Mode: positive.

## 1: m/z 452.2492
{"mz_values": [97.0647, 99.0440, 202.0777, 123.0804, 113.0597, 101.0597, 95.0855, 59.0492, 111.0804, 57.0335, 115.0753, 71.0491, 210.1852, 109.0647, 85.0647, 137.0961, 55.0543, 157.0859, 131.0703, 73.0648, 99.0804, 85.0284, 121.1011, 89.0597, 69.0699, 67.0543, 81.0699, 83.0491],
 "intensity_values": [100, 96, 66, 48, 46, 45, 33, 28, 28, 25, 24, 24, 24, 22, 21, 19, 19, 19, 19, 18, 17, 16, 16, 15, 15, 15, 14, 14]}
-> Small ions: 157.0859 C8H13O3+, 131.0703 C6H11O3+, 115.0753 C6H11O2+, 113.0597 C6H9O2+, 111.0804 C7H11O+, 109.0647 C7H9O+, 101.0597 C5H9O2+, 99.0804 C6H11O+, 99.0440 C5H7O2+, 97.0647 C6H9O+, 95.0855 C7H11+, 89.0597 C4H9O2+, 85.0647 C5H9O+, 85.0284 C4H5O2+, 83.0491 C5H7O+, 81.0699 C6H9+, 73.0648 C4H9O+, 71.0491 C4H7O+, 69.0699 C5H9+, 67.0543 C5H7+, 59.0492 C3H7O+, 57.0335 C3H5O+, 55.0543 C4H7+. Commonly read as 89.0597 (polyethylene glycol unit), though other structures fit. Retention time: 519 s.

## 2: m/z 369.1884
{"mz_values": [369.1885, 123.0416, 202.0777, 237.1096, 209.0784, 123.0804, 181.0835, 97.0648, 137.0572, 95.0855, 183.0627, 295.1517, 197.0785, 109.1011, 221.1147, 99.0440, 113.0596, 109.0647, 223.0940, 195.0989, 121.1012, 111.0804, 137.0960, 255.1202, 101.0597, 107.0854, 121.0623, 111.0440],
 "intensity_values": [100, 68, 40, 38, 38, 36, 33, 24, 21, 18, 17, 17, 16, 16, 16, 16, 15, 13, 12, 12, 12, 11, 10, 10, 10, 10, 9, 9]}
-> Likely formula C17H30O7 ([M+Na]+, ion C17H30NaO7+). A better scan would help confirm this. Retention time: 496 s.
Peak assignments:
- 369.1885 = C17H30NaO7+ (precursor)
- 295.1517 = C14H24NaO5+ loss of C3H6O2
- 255.1202 = C11H20NaO5+
- 237.1096 = C11H18NaO4+
- 223.0940 = C10H16NaO4+
- 221.1147 = C11H18NaO3+
- 209.0784 = C9H14NaO4+
- 197.0785 = C8H14NaO4+
- 195.0989 = C9H16NaO3+
- 183.0627 = C7H12NaO4+
- 181.0835 = C8H14NaO3+
- 137.0572 = C6H10NaO2+
- 121.0623 = C6H10NaO+
- 113.0596 = C6H9O2+
- 111.0804 = C7H11O+
- 111.0440 = C6H7O2+
- 109.1011 = C8H13+
- 109.0647 = C7H9O+
- 107.0854 = C8H11+
- 101.0597 = C5H9O2+
- 99.0440 = C5H7O2+
- 97.0648 = C6H9O+
- 95.0855 = C7H11+

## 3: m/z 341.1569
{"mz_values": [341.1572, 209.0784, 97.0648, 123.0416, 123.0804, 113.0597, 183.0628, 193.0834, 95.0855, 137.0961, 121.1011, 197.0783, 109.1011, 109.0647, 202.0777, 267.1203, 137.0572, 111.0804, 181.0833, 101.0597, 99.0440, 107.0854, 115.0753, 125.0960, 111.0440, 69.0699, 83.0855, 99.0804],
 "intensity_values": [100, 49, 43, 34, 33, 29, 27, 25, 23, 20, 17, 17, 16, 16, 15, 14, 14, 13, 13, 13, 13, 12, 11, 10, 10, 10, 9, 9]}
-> Likely formula C15H26O7 ([M+Na]+, ion C15H26NaO7+). Retention time: 498 s.
Peak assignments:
- 341.1572 = C15H26NaO7+ (precursor)
- 267.1203 = C12H20NaO5+ loss of C3H6O2
- 209.0784 = C9H14NaO4+
- 197.0783 = C8H14NaO4+
- 193.0834 = C9H14NaO3+
- 183.0628 = C7H12NaO4+
- 181.0833 = C8H14NaO3+
- 137.0572 = C6H10NaO2+
- 115.0753 = C6H11O2+
- 113.0597 = C6H9O2+
- 111.0804 = C7H11O+
- 111.0440 = C6H7O2+
- 109.1011 = C8H13+
- 109.0647 = C7H9O+
- 107.0854 = C8H11+
- 101.0597 = C5H9O2+
- 99.0804 = C6H11O+
- 99.0440 = C5H7O2+
- 97.0648 = C6H9O+
- 95.0855 = C7H11+
- 83.0855 = C6H11+
- 69.0699 = C5H9+

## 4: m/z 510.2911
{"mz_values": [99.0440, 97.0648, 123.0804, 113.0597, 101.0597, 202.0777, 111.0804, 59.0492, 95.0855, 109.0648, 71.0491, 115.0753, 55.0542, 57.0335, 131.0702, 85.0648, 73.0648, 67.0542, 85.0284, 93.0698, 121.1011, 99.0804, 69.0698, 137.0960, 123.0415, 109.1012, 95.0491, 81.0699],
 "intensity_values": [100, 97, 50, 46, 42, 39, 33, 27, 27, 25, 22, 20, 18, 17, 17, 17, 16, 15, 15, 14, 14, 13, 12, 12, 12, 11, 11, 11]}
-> Tentative formulas, best first: C23H44NO11+, score 0.81. If right, neutral C23H40O11, [M+NH4]+. If C23H44NO11+: fragment formulas: 131.0702 C6H11O3+, 115.0753 C6H11O2+, 113.0597 C6H9O2+, 111.0804 C7H11O+, 109.1012 C8H13+, 109.0648 C7H9O+, 101.0597 C5H9O2+, 99.0804 C6H11O+, 99.0440 C5H7O2+, 97.0648 C6H9O+, 95.0855 C7H11+, 95.0491 C6H7O+, 93.0698 C7H9+, 85.0648 C5H9O+, 85.0284 C4H5O2+, 81.0699 C6H9+, 73.0648 C4H9O+, 71.0491 C4H7O+, 69.0698 C5H9+, 67.0542 C5H7+, 59.0492 C3H7O+, 57.0335 C3H5O+, 55.0542 C4H7+. Retention time: 515 s.

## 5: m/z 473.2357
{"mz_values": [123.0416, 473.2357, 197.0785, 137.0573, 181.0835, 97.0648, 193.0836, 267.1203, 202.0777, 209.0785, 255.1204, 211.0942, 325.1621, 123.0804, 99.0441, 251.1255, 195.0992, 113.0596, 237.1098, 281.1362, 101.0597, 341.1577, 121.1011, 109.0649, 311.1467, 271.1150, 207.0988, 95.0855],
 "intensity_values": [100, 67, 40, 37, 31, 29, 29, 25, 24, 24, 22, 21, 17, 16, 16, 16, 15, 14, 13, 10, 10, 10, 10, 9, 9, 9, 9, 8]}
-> Small ions: 113.0596 C6H9O2+, 109.0649 C7H9O+, 101.0597 C5H9O2+, 99.0441 C5H7O2+, 97.0648 C6H9O+, 95.0855 C7H11+. Tentative formulas, best first: C21H38NaO10+, score 0.34. Retention time: 499 s.

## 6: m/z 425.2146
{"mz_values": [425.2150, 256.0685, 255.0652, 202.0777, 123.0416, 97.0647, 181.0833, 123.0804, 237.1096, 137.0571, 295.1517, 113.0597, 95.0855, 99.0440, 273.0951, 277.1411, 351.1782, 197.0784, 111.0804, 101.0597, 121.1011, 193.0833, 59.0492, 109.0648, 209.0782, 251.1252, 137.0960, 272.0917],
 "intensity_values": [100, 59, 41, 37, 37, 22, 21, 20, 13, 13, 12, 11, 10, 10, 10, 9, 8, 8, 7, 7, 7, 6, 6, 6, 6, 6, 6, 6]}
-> Ion formula probably C20H34NaO8+. This spectrum alone may not be enough to confirm it. Retention time: 503 s.
Peak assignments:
- 425.2150 = C20H34NaO8+ (precursor)
- 351.1782 = C17H28NaO6+ loss of C3H6O2
- 295.1517 = C14H24NaO5+
- 277.1411 = C14H22NaO4+
- 273.0951 = C10H18NaO7+
- 251.1252 = C12H20NaO4+
- 237.1096 = C11H18NaO4+
- 209.0782 = C9H14NaO4+
- 197.0784 = C8H14NaO4+
- 193.0833 = C9H14NaO3+
- 181.0833 = C8H14NaO3+
- 137.0571 = C6H10NaO2+
- 113.0597 = C6H9O2+
- 111.0804 = C7H11O+
- 109.0648 = C7H9O+
- 101.0597 = C5H9O2+
- 99.0440 = C5H7O2+
- 97.0647 = C6H9O+
- 95.0855 = C7H11+
- 59.0492 = C3H7O+

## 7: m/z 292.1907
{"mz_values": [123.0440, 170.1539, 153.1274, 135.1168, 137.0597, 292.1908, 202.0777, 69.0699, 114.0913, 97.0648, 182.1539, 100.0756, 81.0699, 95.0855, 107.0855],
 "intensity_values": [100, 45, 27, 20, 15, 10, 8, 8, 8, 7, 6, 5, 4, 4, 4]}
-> [M+H]+ of C17H25NO3; a weak lead is N-[(3,4-dihydroxyphenyl)methyl]-8-methylnon-6-enamide, CC(C)C=CCCCCC(=O)NCc1ccc(O)c(O)c1 or something close to it. Retention time: 492 s.
Chance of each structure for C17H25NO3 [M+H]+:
- N-[(3,4-dihydroxyphenyl)methyl]-8-methylnon-6-enamide, CC(C)C=CCCCCC(=O)NCc1ccc(O)c(O)c1 (36%)
- not listed (64%)
Peak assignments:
- 292.1908 = C17H26NO3+ (precursor)
- 182.1539 = C11H20NO+
- 170.1539 = C10H20NO+
- 153.1274 = C10H17O+
- 137.0597 = C8H9O2+
- 135.1168 = C10H15+
- 114.0913 = C6H12NO+
- 107.0855 = C8H11+
- 100.0756 = C5H10NO+
- 97.0648 = C6H9O+
- 95.0855 = C7H11+
- 81.0699 = C6H9+
- 69.0699 = C5H9+

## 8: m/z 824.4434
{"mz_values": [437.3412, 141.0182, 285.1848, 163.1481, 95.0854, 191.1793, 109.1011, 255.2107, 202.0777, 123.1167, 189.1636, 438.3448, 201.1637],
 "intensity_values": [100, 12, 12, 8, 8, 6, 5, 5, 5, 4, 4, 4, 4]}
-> [M+NH4]+ of C42H62O15; a weak lead is Licorice saponin C2, CC1(C(=O)O)CCC2(C)CCC3(C)C(=C2C1)C=CC1C2(C)CCC(OC4OC(C(=O)O)C(O)C(O)C4OC4OC(C(=O)O)C(O)C(O)C4O)C(C)(C)C2CCC13C or something close to it. Retention time: 491 s.
Chance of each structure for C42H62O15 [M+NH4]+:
- Licorice saponin C2, CC1(C(=O)O)CCC2(C)CCC3(C)C(=C2C1)C=CC1C2(C)CCC(OC4OC(C(=O)O)C(O)C(O)C4OC4OC(C(=O)O)C(O)C(O)C4O)C(C)(C)C2CCC13C (16%)
- CC1(CO)CC2=C3C=CC4C5(C)CCC(OC6OC(C(=O)O)C(O)C(O)C6OC6OC(C(=O)O)C(O)C(O)C6O)C(C)(C)C5CCC4(C)C3(C)CCC2(C)CC1=O (4%)
- CC1(C(=O)O)CCC2(C)CCC3(C)C(=C2C1)C=CC1C2(C)CC(OC4OC(C(=O)O)C(O)C(O)C4OC4OC(C(=O)O)C(O)C(O)C4O)CC(C)(C)C2CCC13C (4%)
- Uralsaponin W, CC1(C=O)CCC2(C)CCC3(C)C(=CC(=O)C4C5(C)CCC(OC6OC(C(=O)O)C(O)C(O)C6OC6OC(C(=O)O)C(O)C(O)C6O)C(C)(C)C5CCC43C)C2C1 (3%)
- not listed (73%)
Peak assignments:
- 437.3412 = C30H45O2+
- 285.1848 = C19H25O2+
- 255.2107 = C19H27+
- 201.1637 = C15H21+
- 191.1793 = C14H23+
- 189.1636 = C14H21+
- 163.1481 = C12H19+
- 141.0182 = C6H5O4+
- 109.1011 = C8H13+
- 95.0854 = C7H11+

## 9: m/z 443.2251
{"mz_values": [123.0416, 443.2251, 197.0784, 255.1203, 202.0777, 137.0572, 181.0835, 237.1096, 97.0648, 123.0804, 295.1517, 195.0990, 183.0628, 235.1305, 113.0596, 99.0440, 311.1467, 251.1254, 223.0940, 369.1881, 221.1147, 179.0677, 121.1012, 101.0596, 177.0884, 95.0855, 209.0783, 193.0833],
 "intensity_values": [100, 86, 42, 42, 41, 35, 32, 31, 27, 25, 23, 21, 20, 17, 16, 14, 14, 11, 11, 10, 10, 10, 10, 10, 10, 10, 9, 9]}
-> Likely formula C20H36O9 ([M+Na]+, ion C20H36NaO9+). Retention time: 512 s.
Peak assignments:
- 443.2251 = C20H36NaO9+ (precursor)
- 369.1881 = C17H30NaO7+ loss of C3H6O2
- 311.1467 = C14H24NaO6+
- 295.1517 = C14H24NaO5+
- 255.1203 = C11H20NaO5+
- 251.1254 = C12H20NaO4+
- 237.1096 = C11H18NaO4+
- 235.1305 = C12H20NaO3+
- 223.0940 = C10H16NaO4+
- 221.1147 = C11H18NaO3+
- 209.0783 = C9H14NaO4+
- 197.0784 = C8H14NaO4+
- 195.0990 = C9H16NaO3+
- 193.0833 = C9H14NaO3+
- 183.0628 = C7H12NaO4+
- 181.0835 = C8H14NaO3+
- 179.0677 = C8H12NaO3+
- 177.0884 = C9H14NaO2+
- 137.0572 = C6H10NaO2+
- 113.0596 = C6H9O2+
- 101.0596 = C5H9O2+
- 99.0440 = C5H7O2+
- 97.0648 = C6H9O+
- 95.0855 = C7H11+

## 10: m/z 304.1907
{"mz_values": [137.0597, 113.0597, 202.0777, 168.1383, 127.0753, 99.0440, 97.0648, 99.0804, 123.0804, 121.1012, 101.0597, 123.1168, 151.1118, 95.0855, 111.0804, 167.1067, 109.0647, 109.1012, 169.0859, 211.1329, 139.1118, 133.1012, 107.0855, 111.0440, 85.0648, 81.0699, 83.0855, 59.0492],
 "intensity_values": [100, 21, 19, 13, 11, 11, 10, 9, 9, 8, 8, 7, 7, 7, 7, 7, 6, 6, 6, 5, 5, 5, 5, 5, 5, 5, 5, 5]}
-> Ion formula probably C18H26NO3+. Retention time: 511 s.
Peak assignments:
- 211.1329 = C12H19O3+ loss of C6H7N
- 169.0859 = C9H13O3+
- 168.1383 = C10H18NO+
- 167.1067 = C10H15O2+
- 151.1118 = C10H15O+
- 139.1118 = C9H15O+
- 137.0597 = C8H9O2+
- 133.1012 = C10H13+
- 127.0753 = C7H11O2+
- 113.0597 = C6H9O2+
- 111.0804 = C7H11O+
- 111.0440 = C6H7O2+
- 109.1012 = C8H13+
- 109.0647 = C7H9O+
- 107.0855 = C8H11+
- 101.0597 = C5H9O2+
- 99.0804 = C6H11O+
- 99.0440 = C5H7O2+
- 97.0648 = C6H9O+
- 95.0855 = C7H11+
- 85.0648 = C5H9O+
- 83.0855 = C6H11+
- 81.0699 = C6H9+
- 59.0492 = C3H7O+

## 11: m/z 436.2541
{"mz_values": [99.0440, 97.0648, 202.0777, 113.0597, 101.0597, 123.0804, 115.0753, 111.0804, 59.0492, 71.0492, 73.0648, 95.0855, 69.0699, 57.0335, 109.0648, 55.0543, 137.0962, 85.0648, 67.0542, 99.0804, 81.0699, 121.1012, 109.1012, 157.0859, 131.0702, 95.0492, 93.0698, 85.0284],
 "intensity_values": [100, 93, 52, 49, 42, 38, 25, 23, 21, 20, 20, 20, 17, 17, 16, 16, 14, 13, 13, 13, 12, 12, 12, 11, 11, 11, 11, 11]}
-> Likely formula C20H34O9 ([M+NH4]+, ion C20H38NO9+). Retention time: 510 s.
Peak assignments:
- 157.0859 = C8H13O3+
- 131.0702 = C6H11O3+
- 115.0753 = C6H11O2+
- 113.0597 = C6H9O2+
- 111.0804 = C7H11O+
- 109.1012 = C8H13+
- 109.0648 = C7H9O+
- 101.0597 = C5H9O2+
- 99.0804 = C6H11O+
- 99.0440 = C5H7O2+
- 97.0648 = C6H9O+
- 95.0855 = C7H11+
- 95.0492 = C6H7O+
- 93.0698 = C7H9+
- 85.0648 = C5H9O+
- 85.0284 = C4H5O2+
- 81.0699 = C6H9+
- 73.0648 = C4H9O+
- 71.0492 = C4H7O+
- 69.0699 = C5H9+
- 67.0542 = C5H7+
- 59.0492 = C3H7O+
- 57.0335 = C3H5O+
- 55.0543 = C4H7+

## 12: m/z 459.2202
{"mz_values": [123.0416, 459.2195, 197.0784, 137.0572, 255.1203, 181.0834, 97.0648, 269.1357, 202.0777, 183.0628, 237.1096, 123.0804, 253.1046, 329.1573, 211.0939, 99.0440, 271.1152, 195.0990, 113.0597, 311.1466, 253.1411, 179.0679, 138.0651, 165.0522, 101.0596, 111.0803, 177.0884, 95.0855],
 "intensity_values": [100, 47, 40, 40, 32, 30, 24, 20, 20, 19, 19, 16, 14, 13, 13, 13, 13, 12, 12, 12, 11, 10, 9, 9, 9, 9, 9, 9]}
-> Likely formula C20H36O10 ([M+Na]+, ion C20H36NaO10+). Retention time: 515 s.
Peak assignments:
- 459.2195 = C20H36NaO10+ (precursor)
- 329.1573 = C14H26NaO7+
- 311.1466 = C14H24NaO6+
- 271.1152 = C11H20NaO6+
- 269.1357 = C12H22NaO5+
- 255.1203 = C11H20NaO5+
- 253.1411 = C12H22NaO4+
- 253.1046 = C11H18NaO5+
- 237.1096 = C11H18NaO4+
- 211.0939 = C9H16NaO4+
- 197.0784 = C8H14NaO4+
- 195.0990 = C9H16NaO3+
- 183.0628 = C7H12NaO4+
- 181.0834 = C8H14NaO3+
- 179.0679 = C8H12NaO3+
- 177.0884 = C9H14NaO2+
- 165.0522 = C7H10NaO3+
- 137.0572 = C6H10NaO2+
- 113.0597 = C6H9O2+
- 111.0803 = C7H11O+
- 101.0596 = C5H9O2+
- 99.0440 = C5H7O2+
- 97.0648 = C6H9O+
- 95.0855 = C7H11+

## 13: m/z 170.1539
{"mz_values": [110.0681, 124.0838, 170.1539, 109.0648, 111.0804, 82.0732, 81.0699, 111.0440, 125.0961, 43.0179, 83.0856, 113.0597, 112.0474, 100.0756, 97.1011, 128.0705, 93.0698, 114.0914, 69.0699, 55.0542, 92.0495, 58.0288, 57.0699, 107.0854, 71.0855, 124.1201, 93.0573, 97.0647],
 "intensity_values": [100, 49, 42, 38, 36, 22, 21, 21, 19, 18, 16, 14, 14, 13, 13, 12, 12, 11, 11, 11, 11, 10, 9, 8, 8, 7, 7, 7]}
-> Ion formula probably C10H20NO+. Retention time: 522 s.

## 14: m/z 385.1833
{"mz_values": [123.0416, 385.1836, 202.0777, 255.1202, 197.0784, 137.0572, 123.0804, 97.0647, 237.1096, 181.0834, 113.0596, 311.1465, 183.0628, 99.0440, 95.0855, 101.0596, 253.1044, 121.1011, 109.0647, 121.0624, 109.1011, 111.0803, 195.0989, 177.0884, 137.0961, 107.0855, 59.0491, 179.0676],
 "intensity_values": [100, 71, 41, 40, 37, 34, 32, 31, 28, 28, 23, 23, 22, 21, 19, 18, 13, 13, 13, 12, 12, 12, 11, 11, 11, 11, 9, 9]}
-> Ion formula probably C17H30NaO8+. Retention time: 511 s.
Peak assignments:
- 385.1836 = C17H30NaO8+ (precursor)
- 311.1465 = C14H24NaO6+ loss of C3H6O2
- 255.1202 = C11H20NaO5+
- 253.1044 = C11H18NaO5+
- 237.1096 = C11H18NaO4+
- 197.0784 = C8H14NaO4+
- 195.0989 = C9H16NaO3+
- 183.0628 = C7H12NaO4+
- 181.0834 = C8H14NaO3+
- 179.0676 = C8H12NaO3+
- 177.0884 = C9H14NaO2+
- 137.0572 = C6H10NaO2+
- 121.0624 = C6H10NaO+
- 113.0596 = C6H9O2+
- 111.0803 = C7H11O+
- 109.1011 = C8H13+
- 109.0647 = C7H9O+
- 107.0855 = C8H11+
- 101.0596 = C5H9O2+
- 99.0440 = C5H7O2+
- 97.0647 = C6H9O+
- 95.0855 = C7H11+
- 59.0491 = C3H7O+

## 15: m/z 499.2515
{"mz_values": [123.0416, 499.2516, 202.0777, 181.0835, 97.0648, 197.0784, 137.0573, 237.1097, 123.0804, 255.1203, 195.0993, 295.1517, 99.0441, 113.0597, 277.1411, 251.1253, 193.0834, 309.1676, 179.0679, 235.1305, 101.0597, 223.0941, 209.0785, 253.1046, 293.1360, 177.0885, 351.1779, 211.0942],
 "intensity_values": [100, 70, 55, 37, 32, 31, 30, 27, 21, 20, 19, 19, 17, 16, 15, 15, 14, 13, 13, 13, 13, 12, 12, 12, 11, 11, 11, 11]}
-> Likely formula C23H40O10 ([M+Na]+, ion C23H40NaO10+). Retention time: 505 s.
Peak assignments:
- 499.2516 = C23H40NaO10+ (precursor)
- 351.1779 = C17H28NaO6+
- 309.1676 = C15H26NaO5+
- 295.1517 = C14H24NaO5+
- 293.1360 = C14H22NaO5+
- 277.1411 = C14H22NaO4+
- 255.1203 = C11H20NaO5+
- 253.1046 = C11H18NaO5+
- 251.1253 = C12H20NaO4+
- 237.1097 = C11H18NaO4+
- 235.1305 = C12H20NaO3+
- 223.0941 = C10H16NaO4+
- 211.0942 = C9H16NaO4+
- 209.0785 = C9H14NaO4+
- 197.0784 = C8H14NaO4+
- 195.0993 = C9H16NaO3+
- 193.0834 = C9H14NaO3+
- 181.0835 = C8H14NaO3+
- 179.0679 = C8H12NaO3+
- 177.0885 = C9H14NaO2+
- 137.0573 = C6H10NaO2+
- 113.0597 = C6H9O2+
- 101.0597 = C5H9O2+
- 99.0441 = C5H7O2+
- 97.0648 = C6H9O+

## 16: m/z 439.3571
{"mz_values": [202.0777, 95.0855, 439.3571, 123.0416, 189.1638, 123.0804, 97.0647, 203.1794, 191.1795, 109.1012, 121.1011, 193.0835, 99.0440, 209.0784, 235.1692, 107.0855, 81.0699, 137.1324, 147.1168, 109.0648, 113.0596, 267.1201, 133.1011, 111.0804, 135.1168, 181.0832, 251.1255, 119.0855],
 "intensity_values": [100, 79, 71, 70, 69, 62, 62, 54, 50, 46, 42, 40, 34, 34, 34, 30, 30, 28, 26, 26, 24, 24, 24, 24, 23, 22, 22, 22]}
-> Ion formula probably C30H47O2+. Retention time: 501 s.
Peak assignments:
- 439.3571 = C30H47O2+ (precursor)
- 235.1692 = C15H23O2+
- 203.1794 = C15H23+
- 191.1795 = C14H23+
- 189.1638 = C14H21+
- 147.1168 = C11H15+
- 137.1324 = C10H17+
- 135.1168 = C10H15+
- 133.1011 = C10H13+
- 119.0855 = C9H11+
- 113.0596 = C6H9O2+
- 111.0804 = C7H11O+
- 109.1012 = C8H13+
- 109.0648 = C7H9O+
- 107.0855 = C8H11+
- 99.0440 = C5H7O2+
- 97.0647 = C6H9O+
- 95.0855 = C7H11+
- 81.0699 = C6H9+

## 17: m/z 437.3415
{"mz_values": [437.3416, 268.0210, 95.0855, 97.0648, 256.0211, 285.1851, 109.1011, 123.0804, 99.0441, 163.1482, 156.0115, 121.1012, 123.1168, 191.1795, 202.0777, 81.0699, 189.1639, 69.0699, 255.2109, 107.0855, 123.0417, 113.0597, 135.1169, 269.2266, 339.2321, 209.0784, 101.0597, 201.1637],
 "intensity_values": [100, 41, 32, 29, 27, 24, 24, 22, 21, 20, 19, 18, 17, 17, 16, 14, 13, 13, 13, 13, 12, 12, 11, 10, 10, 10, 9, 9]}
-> Ion formula probably C30H45O2+. Retention time: 491 s.
Peak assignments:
- 437.3416 = C30H45O2+ (precursor)
- 339.2321 = C23H31O2+ loss of C7H14
- 285.1851 = C19H25O2+
- 269.2266 = C20H29+
- 255.2109 = C19H27+
- 201.1637 = C15H21+
- 191.1795 = C14H23+
- 189.1639 = C14H21+
- 163.1482 = C12H19+
- 135.1169 = C10H15+
- 113.0597 = C6H9O2+
- 109.1011 = C8H13+
- 107.0855 = C8H11+
- 101.0597 = C5H9O2+
- 99.0441 = C5H7O2+
- 97.0648 = C6H9O+
- 95.0855 = C7H11+
- 81.0699 = C6H9+
- 69.0699 = C5H9+

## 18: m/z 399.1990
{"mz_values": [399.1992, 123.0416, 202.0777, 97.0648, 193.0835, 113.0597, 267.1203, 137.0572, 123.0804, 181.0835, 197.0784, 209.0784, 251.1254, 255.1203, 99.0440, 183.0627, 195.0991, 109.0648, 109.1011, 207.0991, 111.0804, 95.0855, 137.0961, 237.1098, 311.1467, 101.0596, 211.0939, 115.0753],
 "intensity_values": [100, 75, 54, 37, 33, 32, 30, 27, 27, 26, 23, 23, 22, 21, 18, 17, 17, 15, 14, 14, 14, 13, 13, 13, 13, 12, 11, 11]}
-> Likely formula C18H32O8 ([M+Na]+, ion C18H32NaO8+). Retention time: 496 s.
Peak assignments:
- 399.1992 = C18H32NaO8+ (precursor)
- 311.1467 = C14H24NaO6+ loss of C4H8O2
- 267.1203 = C12H20NaO5+
- 255.1203 = C11H20NaO5+
- 251.1254 = C12H20NaO4+
- 237.1098 = C11H18NaO4+
- 211.0939 = C9H16NaO4+
- 209.0784 = C9H14NaO4+
- 207.0991 = C10H16NaO3+
- 197.0784 = C8H14NaO4+
- 195.0991 = C9H16NaO3+
- 193.0835 = C9H14NaO3+
- 183.0627 = C7H12NaO4+
- 181.0835 = C8H14NaO3+
- 137.0572 = C6H10NaO2+
- 115.0753 = C6H11O2+
- 113.0597 = C6H9O2+
- 111.0804 = C7H11O+
- 109.1011 = C8H13+
- 109.0648 = C7H9O+
- 101.0596 = C5H9O2+
- 99.0440 = C5H7O2+
- 97.0648 = C6H9O+
- 95.0855 = C7H11+

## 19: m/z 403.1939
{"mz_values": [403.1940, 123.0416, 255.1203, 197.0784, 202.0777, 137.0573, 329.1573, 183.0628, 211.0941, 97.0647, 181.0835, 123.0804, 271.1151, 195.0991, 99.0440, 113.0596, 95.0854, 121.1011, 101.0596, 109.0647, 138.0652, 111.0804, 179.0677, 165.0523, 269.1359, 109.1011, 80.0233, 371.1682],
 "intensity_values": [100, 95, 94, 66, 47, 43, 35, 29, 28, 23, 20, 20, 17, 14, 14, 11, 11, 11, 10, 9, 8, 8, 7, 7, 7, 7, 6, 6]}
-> Ion formula probably C17H32NaO9+. Retention time: 511 s.
Peak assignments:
- 403.1940 = C17H32NaO9+ (precursor)
- 371.1682 = C16H28NaO8+ loss of CH4O
- 329.1573 = C14H26NaO7+ loss of C3H6O2
- 271.1151 = C11H20NaO6+
- 269.1359 = C12H22NaO5+
- 255.1203 = C11H20NaO5+
- 211.0941 = C9H16NaO4+
- 197.0784 = C8H14NaO4+
- 195.0991 = C9H16NaO3+
- 183.0628 = C7H12NaO4+
- 181.0835 = C8H14NaO3+
- 179.0677 = C8H12NaO3+
- 165.0523 = C7H10NaO3+
- 137.0573 = C6H10NaO2+
- 113.0596 = C6H9O2+
- 111.0804 = C7H11O+
- 109.1011 = C8H13+
- 109.0647 = C7H9O+
- 101.0596 = C5H9O2+
- 99.0440 = C5H7O2+
- 97.0647 = C6H9O+
- 95.0854 = C7H11+

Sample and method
Sample: method: laboratory 19; run type: pooled QC
Title: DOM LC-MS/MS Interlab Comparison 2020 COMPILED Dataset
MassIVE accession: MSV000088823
